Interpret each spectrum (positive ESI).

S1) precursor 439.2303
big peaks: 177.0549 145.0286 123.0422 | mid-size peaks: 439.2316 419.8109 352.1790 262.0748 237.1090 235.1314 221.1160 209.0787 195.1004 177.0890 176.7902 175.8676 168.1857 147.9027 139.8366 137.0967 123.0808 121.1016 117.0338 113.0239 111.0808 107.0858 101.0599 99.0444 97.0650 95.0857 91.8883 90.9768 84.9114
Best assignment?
Tentative composition C21H36NaO8+. Confidence 0.53. tR 232 s.
Annotated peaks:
  m/z 95.0857 C7H11+
  m/z 97.0650 C6H9O+
  m/z 99.0444 C5H7O2+
  m/z 101.0599 C5H9O2+
  m/z 107.0858 C8H11+
  m/z 111.0808 C7H11O+
  m/z 113.0239 C5H5O3+
  m/z 117.0338 C8H5O+
  m/z 121.1016 C9H13+
  m/z 123.0422 C5H8NaO2+
  m/z 123.0808 C8H11O+
  m/z 137.0967 C9H13O+
  m/z 145.0286 C9H5O2+
  m/z 177.0549 C10H9O3+
  m/z 177.0890 C9H14NaO2+
  m/z 195.1004 C9H16NaO3+
  m/z 209.0787 C9H14NaO4+
  m/z 221.1160 C11H18NaO3+
  m/z 235.1314 C12H20NaO3+
  m/z 439.2316 precursor

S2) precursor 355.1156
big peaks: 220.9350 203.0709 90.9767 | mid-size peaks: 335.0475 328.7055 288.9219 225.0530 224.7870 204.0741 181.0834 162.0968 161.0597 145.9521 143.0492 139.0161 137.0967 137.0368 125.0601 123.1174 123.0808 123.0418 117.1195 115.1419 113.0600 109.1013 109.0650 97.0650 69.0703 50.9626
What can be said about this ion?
Tentative composition C18H20NaO6+. Confidence 0.80. tR 223 s.
Annotated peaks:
  m/z 69.0703 C5H9+
  m/z 97.0650 C6H9O+
  m/z 109.0650 C7H9O+
  m/z 109.1013 C8H13+
  m/z 113.0600 C6H9O2+
  m/z 123.0418 C5H8NaO2+
  m/z 123.0808 C8H11O+
  m/z 123.1174 C9H15+
  m/z 125.0601 C7H9O2+
  m/z 137.0967 C9H13O+
  m/z 143.0492 C10H7O+
  m/z 161.0597 C10H9O2+
  m/z 181.0834 C8H14NaO3+
  m/z 203.0709 C12H11O3+
  m/z 225.0530 C12H10NaO3+

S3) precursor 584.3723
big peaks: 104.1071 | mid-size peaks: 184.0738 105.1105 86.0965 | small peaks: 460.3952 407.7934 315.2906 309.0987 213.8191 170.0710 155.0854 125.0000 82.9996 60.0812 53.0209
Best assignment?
Tentative composition C31H55NO7P+. Confidence 0.78. tR 303 s.
Annotated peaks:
  m/z 60.0812 C3H10N+
  m/z 86.0965 C5H12N+
  m/z 104.1071 C5H14NO+
  m/z 125.0000 C2H6O4P+
  m/z 155.0854 C12H11+
  m/z 184.0738 C5H15NO4P+

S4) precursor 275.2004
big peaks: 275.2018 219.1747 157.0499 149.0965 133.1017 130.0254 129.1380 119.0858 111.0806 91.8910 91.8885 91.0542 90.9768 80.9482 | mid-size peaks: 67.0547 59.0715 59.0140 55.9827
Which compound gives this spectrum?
The ion is C18H27O2+. May be an in-source fragment. tR 318 s.

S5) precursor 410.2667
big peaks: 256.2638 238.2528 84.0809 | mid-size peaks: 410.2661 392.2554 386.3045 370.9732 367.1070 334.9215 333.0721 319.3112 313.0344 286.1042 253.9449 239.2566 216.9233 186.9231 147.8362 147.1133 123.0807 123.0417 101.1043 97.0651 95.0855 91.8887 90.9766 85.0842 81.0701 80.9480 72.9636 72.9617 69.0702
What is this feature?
A weak lead: LPE O-14:1, C19H40NO6P, [M+H]+. Confidence 0.51. tR 294 s.
Annotated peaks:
  m/z 69.0702 C5H9+
  m/z 81.0701 C6H9+
  m/z 84.0809 C5H10N+
  m/z 95.0855 C7H11+
  m/z 97.0651 C6H9O+
  m/z 123.0807 C8H11O+
  m/z 238.2528 C16H32N+
  m/z 256.2638 C16H34NO+
  m/z 392.2554 C19H39NO5P+ loss of H2O
  m/z 410.2661 precursor

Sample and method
Organism or sample type: Mus musculus
Instrument: Q Exactive
Run details: treatment: mono-colonized with Fusobacterium mortiforum; material: feces
Project: Mono-Colonized GF Reporter Mice
Repository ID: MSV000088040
